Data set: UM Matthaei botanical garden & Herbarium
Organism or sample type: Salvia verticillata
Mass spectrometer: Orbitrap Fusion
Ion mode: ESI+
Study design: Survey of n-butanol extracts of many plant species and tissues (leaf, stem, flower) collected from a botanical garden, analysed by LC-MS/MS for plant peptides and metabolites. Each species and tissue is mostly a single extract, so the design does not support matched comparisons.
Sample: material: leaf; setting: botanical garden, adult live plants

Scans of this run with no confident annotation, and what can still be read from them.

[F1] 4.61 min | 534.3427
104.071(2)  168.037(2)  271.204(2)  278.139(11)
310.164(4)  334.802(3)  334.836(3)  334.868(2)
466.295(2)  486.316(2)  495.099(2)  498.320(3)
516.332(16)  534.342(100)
Ion formula probably C30H48NO7+.
Peak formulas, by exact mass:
  104.071 C4H10NO2+
  278.139 C15H20NO4+
  310.164 C16H24NO5+
  466.295 C29H40NO4+ loss of CH8O3
  498.320 C30H44NO5+ loss of 2 H2O
  516.332 C30H46NO6+ loss of H2O
  534.342 C30H48NO7+ (precursor)

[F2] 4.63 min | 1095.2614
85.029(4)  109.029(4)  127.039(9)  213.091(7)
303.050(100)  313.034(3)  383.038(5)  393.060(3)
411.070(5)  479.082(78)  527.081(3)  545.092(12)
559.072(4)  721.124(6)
Ion formula probably C51H51O27+.
Peak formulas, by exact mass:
  85.029 C4H5O2+
  127.039 C6H7O3+
  213.091 C14H13O2+
  303.050 C15H11O7+
  383.038 C19H11O9+
  411.070 C21H15O9+
  479.082 C21H19O13+
  721.124 C31H29O20+

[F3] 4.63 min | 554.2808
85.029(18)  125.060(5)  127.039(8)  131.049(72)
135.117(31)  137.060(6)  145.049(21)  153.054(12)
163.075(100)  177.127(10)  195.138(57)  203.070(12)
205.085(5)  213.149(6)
Ion formula probably C24H44NO13+.
Peak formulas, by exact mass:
  85.029 C4H5O2+
  125.060 C7H9O2+
  127.039 C6H7O3+
  131.049 C9H7O+
  135.117 C10H15+
  137.060 C8H9O2+
  145.049 C6H9O4+
  153.054 C8H9O3+
  163.075 C10H11O2+
  177.127 C12H17O+
  195.138 C12H19O2+
  203.070 C12H11O3+
  205.085 C12H13O3+
  213.149 C12H21O3+

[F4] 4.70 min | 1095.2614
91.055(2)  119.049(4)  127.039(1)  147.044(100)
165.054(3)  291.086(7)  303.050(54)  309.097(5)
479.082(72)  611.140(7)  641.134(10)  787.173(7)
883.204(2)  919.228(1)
C51H51O27+; most likely C51H50O27 as [M+H]+. No structure assigned.
Peak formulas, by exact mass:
  119.049 C8H7O+
  147.044 C9H7O2+
  291.086 C15H15O6+
  303.050 C15H11O7+
  309.097 C15H17O7+
  479.082 C21H19O13+
  611.140 C30H27O14+
  641.134 C27H29O18+

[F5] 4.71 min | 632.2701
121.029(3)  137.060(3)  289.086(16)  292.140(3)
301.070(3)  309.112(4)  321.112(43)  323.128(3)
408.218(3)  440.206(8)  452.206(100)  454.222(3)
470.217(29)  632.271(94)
C32H42NO12+; most likely C32H41NO12 as [M+H]+. No structure assigned.
Peak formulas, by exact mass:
  289.086 C19H13O3+
  321.112 C20H17O4+
  440.206 C25H30NO6+
  452.206 C26H30NO6+
  470.217 C26H32NO7+
  632.271 C32H42NO12+ (precursor)

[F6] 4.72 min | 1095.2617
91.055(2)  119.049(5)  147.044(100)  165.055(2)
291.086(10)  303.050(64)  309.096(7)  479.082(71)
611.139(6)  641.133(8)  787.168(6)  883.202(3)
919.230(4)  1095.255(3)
C51H51O27+; most likely C51H50O27 as [M+H]+. No structure assigned. Class: Flavonoids.
Peak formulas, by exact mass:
  119.049 C8H7O+
  147.044 C9H7O2+
  291.086 C15H15O6+
  303.050 C15H11O7+
  309.096 C15H17O7+
  479.082 C21H19O13+
  611.139 C30H27O14+
  641.133 C27H29O18+
  787.168 C36H35O20+
  1095.255 C51H51O27+ (precursor)

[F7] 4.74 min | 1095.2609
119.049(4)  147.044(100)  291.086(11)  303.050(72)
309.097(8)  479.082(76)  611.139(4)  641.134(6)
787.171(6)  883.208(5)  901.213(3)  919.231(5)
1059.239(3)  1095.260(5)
C51H51O27+; most likely C51H50O27 as [M+H]+. No structure assigned. Class: Flavonoids.
Peak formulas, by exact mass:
  119.049 C8H7O+
  147.044 C9H7O2+
  291.086 C15H15O6+
  303.050 C15H11O7+
  309.097 C15H17O7+
  479.082 C21H19O13+
  611.139 C30H27O14+
  641.134 C27H29O18+
  787.171 C36H35O20+
  883.208 C45H39O19+
  919.231 C45H43O21+
  1095.260 C51H51O27+ (precursor)

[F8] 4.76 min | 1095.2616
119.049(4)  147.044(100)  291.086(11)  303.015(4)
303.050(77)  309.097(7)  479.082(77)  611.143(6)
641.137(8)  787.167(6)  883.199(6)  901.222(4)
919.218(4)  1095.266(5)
C51H51O27+; most likely C51H50O27 as [M+H]+. No structure assigned.
Peak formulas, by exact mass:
  119.049 C8H7O+
  147.044 C9H7O2+
  291.086 C15H15O6+
  303.050 C15H11O7+
  309.097 C15H17O7+
  479.082 C21H19O13+
  611.143 C23H31O19+
  641.137 C27H29O18+
  919.218 C41H43O24+
  1095.266 C51H51O27+ (precursor)

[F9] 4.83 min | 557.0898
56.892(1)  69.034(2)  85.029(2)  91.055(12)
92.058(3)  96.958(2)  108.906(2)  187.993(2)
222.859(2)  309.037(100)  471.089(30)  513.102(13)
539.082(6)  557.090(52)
[M+Na]+ of C24H22O14; probably Luteolin 7-O-(6''-malonylglucoside), O=C(O)CC(=O)OCC1OC(Oc2cc(O)c3c(=O)cc(-c4ccc(O)c(O)c4)oc3c2)C(O)C(O)C1O or a near isomer.
Peak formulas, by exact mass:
  91.055 C7H7+
  309.037 C15H10NaO6+
  471.089 C21H20NaO11+ loss of C3H2O3
  513.102 C23H22NaO12+ loss of CO2
  539.082 C24H20NaO13+ loss of H2O
  557.090 C24H22NaO14+ (precursor)
Ranked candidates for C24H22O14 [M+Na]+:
  Luteolin 7-O-(6''-malonylglucoside), O=C(O)CC(=O)OCC1OC(Oc2cc(O)c3c(=O)cc(-c4ccc(O)c(O)c4)oc3c2)C(O)C(O)C1O 0.18
  something else 0.82

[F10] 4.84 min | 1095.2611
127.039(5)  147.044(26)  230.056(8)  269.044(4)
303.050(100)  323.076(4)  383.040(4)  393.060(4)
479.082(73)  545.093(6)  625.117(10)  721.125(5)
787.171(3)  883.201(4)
Ion formula probably C51H51O27+.
Peak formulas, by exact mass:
  127.039 C6H7O3+
  147.044 C9H7O2+
  269.044 C15H9O5+
  303.050 C15H11O7+
  323.076 C15H15O8+
  383.040 C19H11O9+
  393.060 C21H13O8+
  479.082 C21H19O13+
  625.117 C30H25O15+
  721.125 C31H29O20+

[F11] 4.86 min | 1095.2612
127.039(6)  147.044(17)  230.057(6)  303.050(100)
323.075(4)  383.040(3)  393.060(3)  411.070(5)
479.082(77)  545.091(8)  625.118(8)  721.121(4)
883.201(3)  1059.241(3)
Ion formula probably C51H51O27+.
Peak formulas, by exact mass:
  127.039 C6H7O3+
  147.044 C9H7O2+
  303.050 C15H11O7+
  323.075 C15H15O8+
  411.070 C21H15O9+
  479.082 C21H19O13+
  625.118 C30H25O15+
  721.121 C38H25O15+

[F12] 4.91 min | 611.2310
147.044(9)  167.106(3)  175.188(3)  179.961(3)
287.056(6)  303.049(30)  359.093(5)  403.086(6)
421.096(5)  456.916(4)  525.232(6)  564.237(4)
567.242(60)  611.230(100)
Ion formula probably C27H40NaO14+.
Peak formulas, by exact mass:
  147.044 C9H7O2+
  167.106 C10H15O2+
  287.056 C15H11O6+
  359.093 C13H20NaO10+
  525.232 C24H38NaO11+ loss of C3H2O3
  567.242 C26H40NaO12+ loss of CO2
  611.230 C27H40NaO14+ (precursor)

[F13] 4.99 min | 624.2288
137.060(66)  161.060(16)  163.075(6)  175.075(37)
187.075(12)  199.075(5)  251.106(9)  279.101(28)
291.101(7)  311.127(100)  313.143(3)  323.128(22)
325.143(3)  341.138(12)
C29H38NO14+; most likely C29H34O14 as [M+NH4]+. No structure assigned.
Peak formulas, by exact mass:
  137.060 C8H9O2+
  161.060 C10H9O2+
  163.075 C10H11O2+
  175.075 C11H11O2+
  187.075 C12H11O2+
  199.075 C13H11O2+
  251.106 C17H15O2+
  279.101 C18H15O3+
  291.101 C19H15O3+
  311.127 C19H19O4+
  323.128 C20H19O4+
  341.138 C20H21O5+
Ranked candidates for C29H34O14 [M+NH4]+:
  COc1cc(C2Oc3c(OC)cc(C=CCOC4OC(COC(=O)CC(=O)O)C(O)C(O)C4O)cc3C2CO)ccc1O (in silico) 0.10
  something else 0.90

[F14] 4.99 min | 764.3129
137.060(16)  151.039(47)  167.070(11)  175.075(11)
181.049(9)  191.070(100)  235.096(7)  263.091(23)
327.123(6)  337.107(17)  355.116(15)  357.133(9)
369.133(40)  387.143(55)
[M+NH4]+ of C37H46O16; a weak lead is COc1cc(C2OC(c3cc(OC)c(OC(CO)C(O)c4ccc(OC5OC(CO)C(O)C(O)C5O)c(OC)c4)c(OC)c3)C3COCC23)ccc1O or something close to it.
Peak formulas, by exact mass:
  137.060 C8H9O2+
  151.039 C8H7O3+
  167.070 C9H11O3+
  175.075 C11H11O2+
  181.049 C9H9O4+
  191.070 C11H11O3+
  235.096 C13H15O4+
  263.091 C14H15O5+
  327.123 C19H19O5+
  337.107 C20H17O5+
  355.116 C20H19O6+
  357.133 C20H21O6+
  369.133 C21H21O6+
  387.143 C21H23O7+

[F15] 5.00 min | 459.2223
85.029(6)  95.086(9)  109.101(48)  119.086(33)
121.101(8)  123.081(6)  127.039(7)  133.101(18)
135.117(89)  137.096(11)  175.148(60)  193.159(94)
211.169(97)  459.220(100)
[M+H]+ of C22H34O10; a weak lead is CC1=CC(=O)CC(C)(C)C1CCC(C)OC1OC(COC(=O)CC(=O)O)C(O)C(O)C1O or something close to it. Class: Fatty Acyls.
Peak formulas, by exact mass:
  85.029 C4H5O2+
  95.086 C7H11+
  109.101 C8H13+
  119.086 C9H11+
  121.101 C9H13+
  123.081 C8H11O+
  127.039 C6H7O3+
  133.101 C10H13+
  135.117 C10H15+
  137.096 C9H13O+
  175.148 C13H19+
  193.159 C13H21O+
  211.169 C13H23O2+
  459.220 C22H35O10+ (precursor)
Ranked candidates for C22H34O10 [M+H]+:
  CC1=CC(=O)CC(C)(C)C1CCC(C)OC1OC(COC(=O)CC(=O)O)C(O)C(O)C1O 0.70
  something else 0.30
